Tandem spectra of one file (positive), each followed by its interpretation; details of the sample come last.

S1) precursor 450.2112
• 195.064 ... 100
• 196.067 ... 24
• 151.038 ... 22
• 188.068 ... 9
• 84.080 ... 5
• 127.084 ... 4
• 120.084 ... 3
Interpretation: Likely formula C23H32NO8 ([M]+, ion C23H32NO8+). Elutes at 2.7 min.
Structure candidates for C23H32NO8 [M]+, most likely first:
  COc1cc(C(O)C(CO)Oc2ccc(C(=O)OCC[N+](C)(C)C)cc2OC)ccc1O (in silico): 0.20
  not listed: 0.80

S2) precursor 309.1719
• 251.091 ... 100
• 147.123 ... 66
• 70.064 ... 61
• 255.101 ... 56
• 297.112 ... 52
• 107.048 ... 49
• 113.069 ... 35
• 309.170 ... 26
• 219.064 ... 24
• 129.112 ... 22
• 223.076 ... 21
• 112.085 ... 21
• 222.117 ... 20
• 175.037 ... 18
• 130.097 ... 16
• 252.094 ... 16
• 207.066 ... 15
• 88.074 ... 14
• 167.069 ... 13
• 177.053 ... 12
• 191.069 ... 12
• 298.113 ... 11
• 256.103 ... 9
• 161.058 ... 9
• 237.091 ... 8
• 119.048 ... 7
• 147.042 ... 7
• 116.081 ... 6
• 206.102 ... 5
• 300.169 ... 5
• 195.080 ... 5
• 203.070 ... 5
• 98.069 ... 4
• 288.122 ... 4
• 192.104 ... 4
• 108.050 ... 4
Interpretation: Likely metal adduct ion. Elutes at 2.7 min.

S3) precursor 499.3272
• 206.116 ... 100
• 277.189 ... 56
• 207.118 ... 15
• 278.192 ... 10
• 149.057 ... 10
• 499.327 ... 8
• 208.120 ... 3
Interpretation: [M+H]+ of C28H42N4O4; a weak lead is O=C(CCc1ccccc1O)NCCCNCCCCNCCCNC(=O)CCc1ccccc1O or something close to it. Class: Phenols. Elutes at 2.8 min.
Structure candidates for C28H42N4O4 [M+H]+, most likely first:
  O=C(CCc1ccccc1O)NCCCNCCCCNCCCNC(=O)CCc1ccccc1O: 0.41
  O=C(CCc1ccc(O)cc1)NCCCNCCCCNCCCNC(=O)CCc1ccc(O)cc1: 0.27
  not listed: 0.32

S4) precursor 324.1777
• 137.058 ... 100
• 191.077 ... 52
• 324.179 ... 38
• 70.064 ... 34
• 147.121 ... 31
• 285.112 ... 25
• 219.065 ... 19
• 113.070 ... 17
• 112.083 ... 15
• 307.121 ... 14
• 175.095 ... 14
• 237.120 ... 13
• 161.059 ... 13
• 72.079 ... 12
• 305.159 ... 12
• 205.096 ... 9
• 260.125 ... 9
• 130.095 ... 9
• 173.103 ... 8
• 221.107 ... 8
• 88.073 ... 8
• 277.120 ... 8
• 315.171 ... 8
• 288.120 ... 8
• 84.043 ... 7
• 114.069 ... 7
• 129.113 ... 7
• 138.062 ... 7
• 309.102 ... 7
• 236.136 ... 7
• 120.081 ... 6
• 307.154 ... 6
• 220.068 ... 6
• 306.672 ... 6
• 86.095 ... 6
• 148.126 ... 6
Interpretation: Low-mass fragments fit 130.095 C5H12N3O+, 72.079 C4H10N+, 70.064 C4H8N+. Often a marker: 70.064 (proline immonium); isomers are possible. Elutes at 2.8 min.

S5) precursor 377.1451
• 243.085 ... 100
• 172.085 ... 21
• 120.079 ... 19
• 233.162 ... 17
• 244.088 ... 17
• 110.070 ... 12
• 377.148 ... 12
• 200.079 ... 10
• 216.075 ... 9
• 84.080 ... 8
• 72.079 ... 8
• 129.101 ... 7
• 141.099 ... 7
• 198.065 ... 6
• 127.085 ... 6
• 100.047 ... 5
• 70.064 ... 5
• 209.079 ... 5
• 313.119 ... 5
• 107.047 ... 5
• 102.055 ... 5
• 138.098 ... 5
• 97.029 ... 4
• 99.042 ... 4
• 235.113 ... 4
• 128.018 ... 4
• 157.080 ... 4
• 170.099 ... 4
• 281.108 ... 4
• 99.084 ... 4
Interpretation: [M+H]+ of C17H20N4O6, probably Riboflavin, Cc1cc2nc3c(=O)[nH]c(=O)nc-3n(CC(O)C(O)C(O)CO)c2cc1C. Elutes at 2.8 min.
Structure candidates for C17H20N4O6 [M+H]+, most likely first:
  Riboflavin, Cc1cc2nc3c(=O)[nH]c(=O)nc-3n(CC(O)C(O)C(O)CO)c2cc1C: 0.86
  not listed: 0.14

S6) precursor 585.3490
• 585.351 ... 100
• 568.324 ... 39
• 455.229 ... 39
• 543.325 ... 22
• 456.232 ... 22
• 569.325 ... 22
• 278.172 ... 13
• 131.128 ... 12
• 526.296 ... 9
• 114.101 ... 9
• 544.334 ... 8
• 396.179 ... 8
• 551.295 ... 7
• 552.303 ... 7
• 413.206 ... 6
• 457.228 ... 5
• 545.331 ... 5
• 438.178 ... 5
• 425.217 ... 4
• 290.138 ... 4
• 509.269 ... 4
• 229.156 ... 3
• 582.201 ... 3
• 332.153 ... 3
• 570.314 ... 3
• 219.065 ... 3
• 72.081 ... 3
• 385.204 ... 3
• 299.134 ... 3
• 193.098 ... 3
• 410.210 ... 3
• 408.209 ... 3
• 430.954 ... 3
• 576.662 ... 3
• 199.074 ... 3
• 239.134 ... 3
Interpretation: Precursor loses NH3 to 568.324. Low-mass fragments fit 131.128 C5H15N4+, 72.081 C4H10N+. Ranked ion formulas (unconfirmed): C33H49N2O7+, score 0.18. Elutes at 2.9 min.

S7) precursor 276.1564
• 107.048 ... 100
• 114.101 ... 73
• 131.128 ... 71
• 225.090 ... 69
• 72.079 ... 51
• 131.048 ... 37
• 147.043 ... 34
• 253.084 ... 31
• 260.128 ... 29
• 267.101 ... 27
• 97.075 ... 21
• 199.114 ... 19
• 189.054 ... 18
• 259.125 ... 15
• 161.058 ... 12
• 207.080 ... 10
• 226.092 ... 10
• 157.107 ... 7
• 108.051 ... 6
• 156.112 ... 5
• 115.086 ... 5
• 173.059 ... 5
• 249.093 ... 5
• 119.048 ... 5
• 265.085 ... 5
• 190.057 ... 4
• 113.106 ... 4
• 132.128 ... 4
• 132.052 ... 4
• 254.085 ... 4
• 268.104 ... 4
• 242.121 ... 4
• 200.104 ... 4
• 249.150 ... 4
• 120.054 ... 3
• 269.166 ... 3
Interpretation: Low-mass fragments fit 131.128 C5H15N4+, 115.086 C5H11N2O+, 72.079 C4H10N+. Elutes at 2.9 min.

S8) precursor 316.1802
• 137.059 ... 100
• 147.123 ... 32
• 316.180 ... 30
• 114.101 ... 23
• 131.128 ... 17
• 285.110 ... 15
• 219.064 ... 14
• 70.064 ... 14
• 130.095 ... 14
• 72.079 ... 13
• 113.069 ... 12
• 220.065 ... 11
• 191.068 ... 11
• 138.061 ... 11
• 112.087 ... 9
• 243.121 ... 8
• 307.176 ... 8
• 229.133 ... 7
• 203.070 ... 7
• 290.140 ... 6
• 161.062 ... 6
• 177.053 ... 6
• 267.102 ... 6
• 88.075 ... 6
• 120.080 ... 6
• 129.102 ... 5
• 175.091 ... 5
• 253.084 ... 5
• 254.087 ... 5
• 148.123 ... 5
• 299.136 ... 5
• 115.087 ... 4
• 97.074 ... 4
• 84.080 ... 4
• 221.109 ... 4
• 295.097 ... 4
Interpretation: Low-mass fragments fit 147.123 C5H15N4O+, 131.128 C5H15N4+, 70.064 C4H8N+. Elutes at 2.9 min.

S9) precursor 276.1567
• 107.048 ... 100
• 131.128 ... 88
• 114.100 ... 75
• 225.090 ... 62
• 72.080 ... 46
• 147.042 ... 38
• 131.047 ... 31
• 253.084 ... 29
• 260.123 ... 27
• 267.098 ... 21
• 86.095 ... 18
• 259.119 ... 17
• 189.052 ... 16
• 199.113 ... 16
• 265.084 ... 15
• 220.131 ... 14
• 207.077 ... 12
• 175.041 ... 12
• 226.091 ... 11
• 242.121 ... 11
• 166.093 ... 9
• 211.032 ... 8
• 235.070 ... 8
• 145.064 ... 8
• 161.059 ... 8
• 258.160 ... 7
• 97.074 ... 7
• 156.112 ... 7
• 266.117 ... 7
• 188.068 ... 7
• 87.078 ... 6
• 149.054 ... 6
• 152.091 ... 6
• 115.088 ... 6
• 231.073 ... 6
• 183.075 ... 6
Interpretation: Low-mass fragments fit 131.128 C5H15N4+, 114.100 C5H12N3+, 72.080 C4H10N+. Elutes at 2.9 min.

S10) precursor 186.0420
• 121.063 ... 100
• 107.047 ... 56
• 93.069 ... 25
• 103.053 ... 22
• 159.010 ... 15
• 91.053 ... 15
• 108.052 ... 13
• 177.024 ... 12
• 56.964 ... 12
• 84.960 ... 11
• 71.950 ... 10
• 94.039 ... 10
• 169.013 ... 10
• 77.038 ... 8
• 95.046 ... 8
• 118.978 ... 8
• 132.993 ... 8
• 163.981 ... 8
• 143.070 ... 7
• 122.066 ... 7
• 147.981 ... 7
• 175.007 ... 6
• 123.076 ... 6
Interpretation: Ranked ion formulas (unconfirmed): C7H9ClN3O+, score 0.46; C6H9N3O2P+, score 0.08. Elutes at 2.9 min.

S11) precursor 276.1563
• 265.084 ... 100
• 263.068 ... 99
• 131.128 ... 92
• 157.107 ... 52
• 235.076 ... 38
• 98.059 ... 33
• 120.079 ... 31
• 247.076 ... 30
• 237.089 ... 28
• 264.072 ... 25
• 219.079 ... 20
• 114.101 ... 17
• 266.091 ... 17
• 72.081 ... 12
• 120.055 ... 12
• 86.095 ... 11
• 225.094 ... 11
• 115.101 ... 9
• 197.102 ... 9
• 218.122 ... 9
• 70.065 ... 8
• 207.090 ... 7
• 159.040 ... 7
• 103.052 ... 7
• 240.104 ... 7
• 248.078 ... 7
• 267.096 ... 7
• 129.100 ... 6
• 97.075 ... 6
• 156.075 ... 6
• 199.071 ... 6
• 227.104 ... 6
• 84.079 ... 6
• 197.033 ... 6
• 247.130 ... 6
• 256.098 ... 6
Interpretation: Low-mass fragments fit 131.128 C5H15N4+, 86.095 C5H12N+, 72.081 C4H10N+. Elutes at 3.0 min.

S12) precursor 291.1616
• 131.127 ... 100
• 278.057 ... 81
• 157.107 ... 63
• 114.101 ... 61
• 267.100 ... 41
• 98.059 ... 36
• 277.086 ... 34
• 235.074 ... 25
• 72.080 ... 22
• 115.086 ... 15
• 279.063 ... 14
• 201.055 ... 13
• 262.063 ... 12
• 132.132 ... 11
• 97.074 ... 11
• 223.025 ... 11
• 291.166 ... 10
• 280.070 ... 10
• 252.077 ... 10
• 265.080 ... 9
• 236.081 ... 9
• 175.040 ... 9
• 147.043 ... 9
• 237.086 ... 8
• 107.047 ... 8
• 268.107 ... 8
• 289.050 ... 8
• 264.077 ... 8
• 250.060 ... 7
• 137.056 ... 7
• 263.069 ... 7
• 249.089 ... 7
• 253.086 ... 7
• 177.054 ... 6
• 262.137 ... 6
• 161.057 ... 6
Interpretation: Low-mass fragments fit 131.127 C5H15N4+, 72.080 C4H10N+. Elutes at 3.0 min.

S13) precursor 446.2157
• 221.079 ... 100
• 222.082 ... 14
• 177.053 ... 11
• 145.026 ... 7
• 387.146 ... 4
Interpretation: Best ion formula, uncertain: C24H32NO7+. Elutes at 3.3 min.

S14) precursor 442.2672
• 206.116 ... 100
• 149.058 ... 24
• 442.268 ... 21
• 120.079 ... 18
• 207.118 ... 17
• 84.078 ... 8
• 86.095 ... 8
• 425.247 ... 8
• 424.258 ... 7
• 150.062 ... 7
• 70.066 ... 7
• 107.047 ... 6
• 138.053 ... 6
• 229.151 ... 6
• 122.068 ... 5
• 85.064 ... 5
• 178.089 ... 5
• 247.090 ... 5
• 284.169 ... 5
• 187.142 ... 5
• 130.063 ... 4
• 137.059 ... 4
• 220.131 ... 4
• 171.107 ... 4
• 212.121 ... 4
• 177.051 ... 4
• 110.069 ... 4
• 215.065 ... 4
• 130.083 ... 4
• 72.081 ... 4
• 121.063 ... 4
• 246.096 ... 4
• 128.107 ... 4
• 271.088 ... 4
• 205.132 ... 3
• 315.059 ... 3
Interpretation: Best ion formula, uncertain: C25H36N3O4+. Elutes at 3.3 min.

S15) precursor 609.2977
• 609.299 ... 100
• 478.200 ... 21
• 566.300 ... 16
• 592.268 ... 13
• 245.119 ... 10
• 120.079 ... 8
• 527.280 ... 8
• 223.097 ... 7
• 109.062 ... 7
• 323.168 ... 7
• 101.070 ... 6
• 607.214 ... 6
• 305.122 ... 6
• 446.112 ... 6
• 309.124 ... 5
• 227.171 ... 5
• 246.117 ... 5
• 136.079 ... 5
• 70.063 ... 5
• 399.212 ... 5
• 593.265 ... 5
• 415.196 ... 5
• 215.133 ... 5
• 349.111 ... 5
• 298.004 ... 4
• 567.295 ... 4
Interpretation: Precursor loses NH3 to 592.268. Low-mass fragments fit 101.070 C4H9N2O+, 70.063 C4H8N+. Often a marker: 70.063 (proline immonium); isomers are possible. Ranked ion formulas (unconfirmed): C36H41N4O5+, score 0.09. Elutes at 3.4 min.

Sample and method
Organism: Homo sapiens
Mass spectrometer: maXis
Preparation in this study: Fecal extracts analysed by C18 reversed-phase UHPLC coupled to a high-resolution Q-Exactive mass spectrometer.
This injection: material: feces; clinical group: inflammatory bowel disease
Project: IBD Severity Part 2 Human Samples
Keywords: Human, IBD, Fecal, Serum
